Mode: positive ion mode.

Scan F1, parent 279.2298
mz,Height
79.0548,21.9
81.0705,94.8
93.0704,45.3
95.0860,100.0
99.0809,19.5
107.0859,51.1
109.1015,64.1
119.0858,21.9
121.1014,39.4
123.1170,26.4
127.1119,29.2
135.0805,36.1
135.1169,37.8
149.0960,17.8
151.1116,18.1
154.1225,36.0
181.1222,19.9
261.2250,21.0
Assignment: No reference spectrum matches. Formula: undetermined. Fragments with one fitting formula: 99.0809 C6H11O+, 79.0548 C6H7+. Elutes at 296 s.

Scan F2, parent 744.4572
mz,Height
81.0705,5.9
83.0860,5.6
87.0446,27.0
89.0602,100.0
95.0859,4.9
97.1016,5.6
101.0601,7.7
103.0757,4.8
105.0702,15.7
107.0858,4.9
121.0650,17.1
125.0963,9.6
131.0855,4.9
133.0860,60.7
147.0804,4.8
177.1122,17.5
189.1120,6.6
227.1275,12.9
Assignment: Ion formula probably C38H66NO13+. Elutes at 293 s.
Annotated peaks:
  227.1275 C12H19O4+
  189.1120 C9H17O4+
  147.0804 C10H11O+
  131.0855 C10H11+
  125.0963 C8H13O+
  121.0650 C8H9O+
  107.0858 C8H11+
  105.0702 C8H9+
  103.0757 C5H11O2+
  101.0601 C5H9O2+
  97.1016 C7H13+
  95.0859 C7H11+
  89.0602 C4H9O2+
  87.0446 C4H7O2+
  83.0860 C6H11+
  81.0705 C6H9+

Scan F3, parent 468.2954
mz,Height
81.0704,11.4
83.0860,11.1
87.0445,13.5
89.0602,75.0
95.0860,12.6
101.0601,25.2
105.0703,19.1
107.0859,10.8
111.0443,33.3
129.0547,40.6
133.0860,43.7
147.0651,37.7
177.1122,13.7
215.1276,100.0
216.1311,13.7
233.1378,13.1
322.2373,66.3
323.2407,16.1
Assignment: Ion formula probably C25H42NO7+. Elutes at 291 s.
Annotated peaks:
  322.2373 C19H32NO3+ loss of C6H10O4
  233.1378 C11H21O5+
  215.1276 C11H19O4+
  147.0651 C6H11O4+
  129.0547 C6H9O3+
  111.0443 C6H7O2+
  107.0859 C8H11+
  105.0703 C8H9+
  101.0601 C5H9O2+
  95.0860 C7H11+
  87.0445 C4H7O2+
  83.0860 C6H11+
  81.0704 C6H9+

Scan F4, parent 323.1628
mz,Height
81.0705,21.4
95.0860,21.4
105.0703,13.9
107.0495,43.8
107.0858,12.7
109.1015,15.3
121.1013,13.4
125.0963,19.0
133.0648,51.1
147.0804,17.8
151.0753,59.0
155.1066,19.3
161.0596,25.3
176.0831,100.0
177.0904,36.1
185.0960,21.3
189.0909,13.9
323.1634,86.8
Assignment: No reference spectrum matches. Candidate ion formulas, none certain: C21H23O3+ 0.45. Fragments with one fitting formula: 121.1013 C9H13+, 109.1015 C8H13+, 107.0858 C8H11+, 107.0495 C7H7O+, 105.0703 C8H9+, 95.0860 C7H11+, 81.0705 C6H9+. Elutes at 298 s.

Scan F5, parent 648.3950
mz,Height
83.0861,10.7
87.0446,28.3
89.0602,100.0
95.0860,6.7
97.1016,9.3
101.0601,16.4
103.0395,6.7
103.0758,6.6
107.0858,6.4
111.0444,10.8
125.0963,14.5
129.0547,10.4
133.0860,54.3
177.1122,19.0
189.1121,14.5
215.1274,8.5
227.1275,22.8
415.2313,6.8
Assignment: Likely formula C32H54O12 ([M+NH4]+, ion C32H58NO12+). A better scan would help confirm this. Elutes at 294 s.
Annotated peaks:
  227.1275 C12H19O4+
  215.1274 C11H19O4+
  189.1121 C9H17O4+
  129.0547 C6H9O3+
  125.0963 C8H13O+
  111.0444 C6H7O2+
  107.0858 C8H11+
  103.0758 C5H11O2+
  103.0395 C4H7O3+
  101.0601 C5H9O2+
  97.1016 C7H13+
  95.0860 C7H11+
  89.0602 C4H9O2+
  87.0446 C4H7O2+
  83.0861 C6H11+

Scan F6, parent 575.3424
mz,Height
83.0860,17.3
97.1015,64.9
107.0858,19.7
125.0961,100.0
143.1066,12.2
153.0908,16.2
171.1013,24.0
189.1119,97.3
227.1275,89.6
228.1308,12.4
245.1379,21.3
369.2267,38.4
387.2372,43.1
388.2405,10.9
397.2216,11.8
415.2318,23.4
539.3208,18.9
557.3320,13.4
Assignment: Ion formula probably C29H51O11+. Elutes at 289 s.
Annotated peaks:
  557.3320 C29H49O10+ loss of H2O
  539.3208 C29H47O9+ loss of 2 H2O
  415.2318 C21H35O8+ loss of C8H16O3
  397.2216 C21H33O7+ loss of C8H18O4
  387.2372 C20H35O7+ loss of C9H16O4
  369.2267 C20H33O6+
  245.1379 C12H21O5+
  227.1275 C12H19O4+
  189.1119 C9H17O4+
  171.1013 C9H15O3+
  153.0908 C9H13O2+
  143.1066 C8H15O2+
  125.0961 C8H13O+
  107.0858 C8H11+
  97.1015 C7H13+
  83.0860 C6H11+

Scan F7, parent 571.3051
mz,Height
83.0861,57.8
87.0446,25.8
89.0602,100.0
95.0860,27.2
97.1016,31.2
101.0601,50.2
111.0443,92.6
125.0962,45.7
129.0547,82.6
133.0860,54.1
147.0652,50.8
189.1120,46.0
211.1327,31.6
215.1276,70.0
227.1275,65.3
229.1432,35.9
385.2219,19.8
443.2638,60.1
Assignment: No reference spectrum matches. Candidate ion formulas, none certain: C28H47N2O8S+ 0.12. Fragments with one fitting formula: 111.0443 C6H7O2+, 101.0601 C5H9O2+, 97.1016 C7H13+, 95.0860 C7H11+, 89.0602 C4H9O2+, 87.0446 C4H7O2+, 83.0861 C6H11+. Elutes at 297 s.

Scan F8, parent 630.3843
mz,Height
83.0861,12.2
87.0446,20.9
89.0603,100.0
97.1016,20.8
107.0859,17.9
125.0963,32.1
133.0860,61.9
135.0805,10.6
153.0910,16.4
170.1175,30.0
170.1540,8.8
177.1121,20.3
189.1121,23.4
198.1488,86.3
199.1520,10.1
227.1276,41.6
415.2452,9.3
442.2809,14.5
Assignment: Ion formula probably C32H56NO11+. This ion alone may not settle the call. Elutes at 295 s.
Annotated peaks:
  442.2809 C23H40NO7+ loss of C9H16O4
  227.1276 C12H19O4+
  198.1488 C11H20NO2+
  189.1121 C9H17O4+
  170.1540 C10H20NO+
  170.1175 C9H16NO2+
  153.0910 C9H13O2+
  135.0805 C9H11O+
  125.0963 C8H13O+
  107.0859 C8H11+
  97.1016 C7H13+
  89.0603 C4H9O2+
  87.0446 C4H7O2+
  83.0861 C6H11+

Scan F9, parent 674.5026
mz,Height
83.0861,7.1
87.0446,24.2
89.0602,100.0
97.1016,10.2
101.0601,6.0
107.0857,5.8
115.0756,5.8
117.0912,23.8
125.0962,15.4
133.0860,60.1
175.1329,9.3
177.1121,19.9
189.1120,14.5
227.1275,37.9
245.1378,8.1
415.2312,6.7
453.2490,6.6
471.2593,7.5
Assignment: [M+NH4]+ of C33H68O12; best candidate, uncertain: PPG (11), CC(O)COC(C)COC(C)COC(C)COC(C)COC(C)COC(C)COC(C)COC(C)COC(C)COC(C)CO. A better scan would help confirm this. Elutes at 292 s.
Annotated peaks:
  245.1378 C12H21O5+
  227.1275 C12H19O4+
  189.1120 C9H17O4+
  175.1329 C9H19O3+
  125.0962 C8H13O+
  117.0912 C6H13O2+
  115.0756 C6H11O2+
  107.0857 C8H11+
  101.0601 C5H9O2+
  97.1016 C7H13+
  89.0602 C4H9O2+
  87.0446 C4H7O2+
  83.0861 C6H11+
Ranked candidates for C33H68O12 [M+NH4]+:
  PPG (11), CC(O)COC(C)COC(C)COC(C)COC(C)COC(C)COC(C)COC(C)COC(C)COC(C)COC(C)CO (0.55)
  other (0.45)

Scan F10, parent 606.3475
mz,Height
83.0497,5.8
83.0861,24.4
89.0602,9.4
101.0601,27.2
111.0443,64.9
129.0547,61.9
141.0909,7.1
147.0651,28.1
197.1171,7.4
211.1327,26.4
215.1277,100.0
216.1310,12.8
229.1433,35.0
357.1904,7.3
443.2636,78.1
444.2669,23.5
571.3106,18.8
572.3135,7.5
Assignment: Ion formula probably C29H52NO12+. Elutes at 296 s.
Annotated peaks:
  571.3106 C29H47O11+ loss of H2O + NH3
  443.2636 C23H39O8+ loss of C6H13NO4
  357.1904 C18H29O7+
  229.1433 C12H21O4+
  215.1277 C11H19O4+
  211.1327 C12H19O3+
  197.1171 C11H17O3+
  147.0651 C6H11O4+
  141.0909 C8H13O2+
  129.0547 C6H9O3+
  111.0443 C6H7O2+
  101.0601 C5H9O2+
  89.0602 C4H9O2+
  83.0861 C6H11+
  83.0497 C5H7O+

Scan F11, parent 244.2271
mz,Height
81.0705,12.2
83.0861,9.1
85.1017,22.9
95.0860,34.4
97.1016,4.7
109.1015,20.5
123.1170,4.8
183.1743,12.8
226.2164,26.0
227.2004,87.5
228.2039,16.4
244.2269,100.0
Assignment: [M+H]+ of C14H29NO2; a weak lead is N-lauroylethanolamine, CCCCCCCCCCCC(=O)NCCO or something close to it. Likely class: Organonitrogen compounds. Elutes at 297 s.
Annotated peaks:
  244.2269 C14H30NO2+ (precursor)
  227.2004 C14H27O2+ loss of NH3
  226.2164 C14H28NO+ loss of H2O
  183.1743 C12H23O+ loss of C2H7NO
  123.1170 C9H15+ loss of C5H15NO2
  109.1015 C8H13+ loss of C6H17NO2
  97.1016 C7H13+ loss of C7H17NO2
  95.0860 C7H11+ loss of C7H19NO2
  85.1017 C6H13+ loss of C8H17NO2
  83.0861 C6H11+ loss of C8H19NO2
  81.0705 C6H9+ loss of C8H21NO2
Ranked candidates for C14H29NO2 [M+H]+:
  N-lauroylethanolamine, CCCCCCCCCCCC(=O)NCCO (0.52)
  N-(3-hydroxypropyl)undecanamide, CCCCCCCCCCC(=O)NCCCO (0.11)
  2-aminoethyl dodecanoate, CCCCCCCCCCCC(=O)OCCN (0.05)
  other (0.32)

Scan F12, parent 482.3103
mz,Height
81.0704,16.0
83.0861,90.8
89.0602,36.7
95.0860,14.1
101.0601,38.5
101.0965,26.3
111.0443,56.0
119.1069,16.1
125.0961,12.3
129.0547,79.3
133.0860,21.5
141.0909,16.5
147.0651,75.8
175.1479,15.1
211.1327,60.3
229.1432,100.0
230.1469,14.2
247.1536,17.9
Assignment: Ion formula probably C26H44NO7+. Elutes at 298 s.
Annotated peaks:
  247.1536 C12H23O5+
  229.1432 C12H21O4+
  211.1327 C12H19O3+
  175.1479 C13H19+
  147.0651 C6H11O4+
  141.0909 C8H13O2+
  129.0547 C6H9O3+
  125.0961 C8H13O+
  119.1069 C6H15O2+
  111.0443 C6H7O2+
  101.0965 C6H13O+
  101.0601 C5H9O2+
  95.0860 C7H11+
  83.0861 C6H11+
  81.0704 C6H9+

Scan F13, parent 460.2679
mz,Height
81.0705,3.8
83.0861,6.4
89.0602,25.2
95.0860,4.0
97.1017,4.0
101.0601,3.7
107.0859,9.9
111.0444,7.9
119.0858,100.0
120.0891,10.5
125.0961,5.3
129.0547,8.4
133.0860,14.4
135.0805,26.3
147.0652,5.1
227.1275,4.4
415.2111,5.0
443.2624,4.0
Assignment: Ion formula probably C25H35N5NaO2+. A better scan would help confirm this. Elutes at 295 s.
Annotated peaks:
  415.2111 C23H28N4NaO2+ loss of C2H7N
  227.1275 C11H16N4Na+
  147.0652 C5H8N4Na+
  135.0805 C9H11O+
  125.0961 C8H13O+
  119.0858 C9H11+
  111.0444 C6H7O2+
  107.0859 C8H11+
  83.0861 C6H11+

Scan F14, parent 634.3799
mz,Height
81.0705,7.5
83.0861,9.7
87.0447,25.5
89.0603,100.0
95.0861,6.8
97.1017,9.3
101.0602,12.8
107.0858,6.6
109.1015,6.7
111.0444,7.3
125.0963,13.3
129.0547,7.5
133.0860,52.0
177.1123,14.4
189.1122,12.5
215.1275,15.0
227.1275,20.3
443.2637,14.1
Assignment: Ion formula probably C31H56NO12+. Elutes at 297 s.
Annotated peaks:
  443.2637 C23H39O8+ loss of C8H17NO4
  227.1275 C12H19O4+
  215.1275 C11H19O4+
  189.1122 C9H17O4+
  129.0547 C6H9O3+
  125.0963 C8H13O+
  111.0444 C6H7O2+
  109.1015 C8H13+
  107.0858 C8H11+
  101.0602 C5H9O2+
  97.1017 C7H13+
  95.0861 C7H11+
  89.0603 C4H9O2+
  87.0447 C4H7O2+
  83.0861 C6H11+
  81.0705 C6H9+

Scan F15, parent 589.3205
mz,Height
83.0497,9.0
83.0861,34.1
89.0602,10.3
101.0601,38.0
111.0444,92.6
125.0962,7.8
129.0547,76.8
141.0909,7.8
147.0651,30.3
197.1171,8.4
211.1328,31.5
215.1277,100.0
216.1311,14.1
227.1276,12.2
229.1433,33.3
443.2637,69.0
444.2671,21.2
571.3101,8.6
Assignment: Ion formula probably C29H49O12+. Elutes at 298 s.
Annotated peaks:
  571.3101 C29H47O11+ loss of H2O
  443.2637 C23H39O8+ loss of C6H10O4
  229.1433 C12H21O4+
  227.1276 C12H19O4+
  215.1277 C11H19O4+
  211.1328 C12H19O3+
  197.1171 C11H17O3+
  147.0651 C6H11O4+
  141.0909 C8H13O2+
  129.0547 C6H9O3+
  125.0962 C8H13O+
  111.0444 C6H7O2+
  101.0601 C5H9O2+
  89.0602 C4H9O2+
  83.0861 C6H11+
  83.0497 C5H7O+

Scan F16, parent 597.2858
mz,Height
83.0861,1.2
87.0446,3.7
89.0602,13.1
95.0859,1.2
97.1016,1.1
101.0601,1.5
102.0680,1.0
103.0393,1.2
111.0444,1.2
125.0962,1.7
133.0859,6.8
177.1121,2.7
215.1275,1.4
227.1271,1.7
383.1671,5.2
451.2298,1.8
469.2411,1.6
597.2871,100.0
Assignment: Likely formula C28H46O12 ([M+Na]+, ion C28H46NaO12+). This ion alone may not settle the call. Elutes at 292 s.
Annotated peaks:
  597.2871 C28H46NaO12+ (precursor)
  469.2411 C22H38NaO9+ loss of C6H8O3
  451.2298 C22H36NaO8+ loss of C6H10O4
  383.1671 C17H28NaO8+
  215.1275 C11H19O4+
  125.0962 C8H13O+
  111.0444 C6H7O2+
  103.0393 C4H7O3+
  101.0601 C5H9O2+
  97.1016 C7H13+
  95.0859 C7H11+
  89.0602 C4H9O2+
  87.0446 C4H7O2+
  83.0861 C6H11+

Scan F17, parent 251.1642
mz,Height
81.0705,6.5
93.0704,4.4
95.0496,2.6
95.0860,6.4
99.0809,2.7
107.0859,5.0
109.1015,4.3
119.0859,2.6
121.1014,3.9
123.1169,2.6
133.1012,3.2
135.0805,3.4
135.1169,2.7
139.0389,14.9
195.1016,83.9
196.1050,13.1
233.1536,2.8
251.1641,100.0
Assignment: Composition C15H23O3+; not identified further. A better scan would help confirm this. Elutes at 296 s.
Annotated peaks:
  251.1641 C15H23O3+ (precursor)
  195.1016 C11H15O3+ loss of C4H8
  139.0389 C7H7O3+ loss of C8H16
  121.1014 C9H13+ loss of C6H10O3
  109.1015 C8H13+ loss of C7H10O3
  107.0859 C8H11+ loss of C7H12O3
  95.0860 C7H11+ loss of C8H12O3
  93.0704 C7H9+ loss of C8H14O3
  81.0705 C6H9+ loss of C9H14O3

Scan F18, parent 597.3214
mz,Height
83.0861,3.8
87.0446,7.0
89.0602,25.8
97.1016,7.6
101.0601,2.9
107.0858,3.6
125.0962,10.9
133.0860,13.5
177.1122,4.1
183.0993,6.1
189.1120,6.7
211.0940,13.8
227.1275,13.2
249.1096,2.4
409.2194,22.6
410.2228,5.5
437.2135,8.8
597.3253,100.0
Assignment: Ion formula probably C29H50NaO11+. Elutes at 289 s.
Annotated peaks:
  597.3253 C29H50NaO11+ (precursor)
  437.2135 C21H34NaO8+ loss of C8H16O3
  409.2194 C20H34NaO7+ loss of C9H16O4
  249.1096 C12H18NaO4+
  227.1275 C12H19O4+
  211.0940 C9H16NaO4+
  189.1120 C9H17O4+
  183.0993 C8H16NaO3+
  125.0962 C8H13O+
  107.0858 C8H11+
  101.0601 C5H9O2+
  97.1016 C7H13+
  89.0602 C4H9O2+
  87.0446 C4H7O2+
  83.0861 C6H11+

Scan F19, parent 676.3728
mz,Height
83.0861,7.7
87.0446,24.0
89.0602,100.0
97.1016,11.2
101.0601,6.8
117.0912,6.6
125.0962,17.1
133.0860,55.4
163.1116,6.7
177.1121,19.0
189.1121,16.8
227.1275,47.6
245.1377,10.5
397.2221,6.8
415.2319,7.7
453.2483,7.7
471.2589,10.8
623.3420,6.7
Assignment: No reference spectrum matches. Candidate ion formulas, none certain: C33H58NO11S+ 0.09. Fragments with one fitting formula: 101.0601 C5H9O2+, 97.1016 C7H13+, 89.0602 C4H9O2+, 87.0446 C4H7O2+, 83.0861 C6H11+. Elutes at 292 s.

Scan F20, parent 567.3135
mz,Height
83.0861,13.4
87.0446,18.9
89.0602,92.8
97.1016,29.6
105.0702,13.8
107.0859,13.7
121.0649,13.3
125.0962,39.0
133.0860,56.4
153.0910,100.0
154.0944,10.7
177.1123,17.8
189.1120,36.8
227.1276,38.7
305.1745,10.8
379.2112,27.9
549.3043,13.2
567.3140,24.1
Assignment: Likely formula C28H48O10 ([M+Na]+, ion C28H48NaO10+). This ion alone may not settle the call. Elutes at 294 s.
Annotated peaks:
  567.3140 C28H48NaO10+ (precursor)
  549.3043 C28H46NaO9+ loss of H2O
  227.1276 C12H19O4+
  189.1120 C9H17O4+
  153.0910 C9H13O2+
  125.0962 C8H13O+
  121.0649 C8H9O+
  107.0859 C8H11+
  105.0702 C8H9+
  97.1016 C7H13+
  89.0602 C4H9O2+
  87.0446 C4H7O2+
  83.0861 C6H11+

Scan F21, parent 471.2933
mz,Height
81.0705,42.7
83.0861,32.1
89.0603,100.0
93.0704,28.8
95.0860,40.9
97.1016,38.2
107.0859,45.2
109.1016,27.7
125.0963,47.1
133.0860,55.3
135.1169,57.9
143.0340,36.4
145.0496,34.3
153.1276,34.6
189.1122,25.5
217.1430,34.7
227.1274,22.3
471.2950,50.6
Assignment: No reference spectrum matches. Candidate ion formulas, none certain: C25H43O8+ 0.60; C20H43N2O10+ 0.13; C23H44NaO8+ 0.11. Under C25H43O8+: main product ions: 227.1274 C12H19O4+, 217.1430 C11H21O4+, 189.1122 C9H17O4+, 153.1276 C10H17O+, 145.0496 C6H9O4+, 143.0340 C6H7O4+, 135.1169 C10H15+, 125.0963 C8H13O+, 109.1016 C8H13+, 107.0859 C8H11+, 97.1016 C7H13+, 95.0860 C7H11+, 93.0704 C7H9+, 89.0603 C4H9O2+, 83.0861 C6H11+, 81.0705 C6H9+. Elutes at 296 s.

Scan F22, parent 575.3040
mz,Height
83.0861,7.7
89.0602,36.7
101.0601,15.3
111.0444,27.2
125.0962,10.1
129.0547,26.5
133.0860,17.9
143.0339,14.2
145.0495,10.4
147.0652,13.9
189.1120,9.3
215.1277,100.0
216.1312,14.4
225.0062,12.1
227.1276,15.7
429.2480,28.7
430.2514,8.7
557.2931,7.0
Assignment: Ion formula probably C28H47O12+. This ion alone may not settle the call. Elutes at 294 s.
Annotated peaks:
  429.2480 C22H37O8+ loss of C6H10O4
  227.1276 C12H19O4+
  215.1277 C11H19O4+
  189.1120 C9H17O4+
  147.0652 C6H11O4+
  145.0495 C6H9O4+
  143.0339 C6H7O4+
  129.0547 C6H9O3+
  125.0962 C8H13O+
  111.0444 C6H7O2+
  101.0601 C5H9O2+
  89.0602 C4H9O2+
  83.0861 C6H11+

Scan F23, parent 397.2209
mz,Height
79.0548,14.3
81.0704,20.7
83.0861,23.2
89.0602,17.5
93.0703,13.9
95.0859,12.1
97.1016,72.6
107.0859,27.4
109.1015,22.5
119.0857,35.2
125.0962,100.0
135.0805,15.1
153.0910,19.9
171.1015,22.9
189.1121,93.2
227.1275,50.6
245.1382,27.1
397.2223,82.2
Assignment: Ion formula probably C21H33O7+. This ion alone may not settle the call. Elutes at 292 s.
Annotated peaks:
  397.2223 C21H33O7+ (precursor)
  245.1382 C12H21O5+ loss of C9H12O2
  227.1275 C12H19O4+ loss of C9H14O3
  189.1121 C9H17O4+
  171.1015 C9H15O3+
  153.0910 C9H13O2+
  135.0805 C9H11O+
  125.0962 C8H13O+
  119.0857 C9H11+
  109.1015 C8H13+
  107.0859 C8H11+
  97.1016 C7H13+
  95.0859 C7H11+
  93.0703 C7H9+
  89.0602 C4H9O2+
  83.0861 C6H11+
  81.0704 C6H9+
  79.0548 C6H7+

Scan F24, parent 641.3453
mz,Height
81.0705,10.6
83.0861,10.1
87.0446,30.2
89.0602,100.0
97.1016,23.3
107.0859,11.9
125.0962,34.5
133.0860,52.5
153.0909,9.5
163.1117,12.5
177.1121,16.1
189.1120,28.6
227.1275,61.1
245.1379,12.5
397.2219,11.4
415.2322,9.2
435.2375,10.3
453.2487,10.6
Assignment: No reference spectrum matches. Formula: undetermined. Fragments with one fitting formula: 107.0859 C8H11+, 97.1016 C7H13+, 89.0602 C4H9O2+, 87.0446 C4H7O2+, 83.0861 C6H11+, 81.0705 C6H9+. Elutes at 290 s.

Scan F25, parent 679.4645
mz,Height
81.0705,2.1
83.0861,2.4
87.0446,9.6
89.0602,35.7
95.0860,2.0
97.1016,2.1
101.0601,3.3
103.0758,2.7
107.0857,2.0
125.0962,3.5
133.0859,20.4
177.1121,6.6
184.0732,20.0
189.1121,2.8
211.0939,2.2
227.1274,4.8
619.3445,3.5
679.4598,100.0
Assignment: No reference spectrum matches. Formula: undetermined. Fragments with one fitting formula: 107.0857 C8H11+, 103.0758 C5H11O2+, 101.0601 C5H9O2+, 97.1016 C7H13+, 95.0860 C7H11+, 89.0602 C4H9O2+, 87.0446 C4H7O2+, 83.0861 C6H11+, 81.0705 C6H9+. Elutes at 288 s.

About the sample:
Listed for the study as a whole: Homo sapiens, environmental samples
Mass spectrometer: Orbitrap (Q-Exactive)
Preparation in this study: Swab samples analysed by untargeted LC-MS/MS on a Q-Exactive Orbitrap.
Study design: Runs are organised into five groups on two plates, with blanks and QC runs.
This injection: material: swab
Accession: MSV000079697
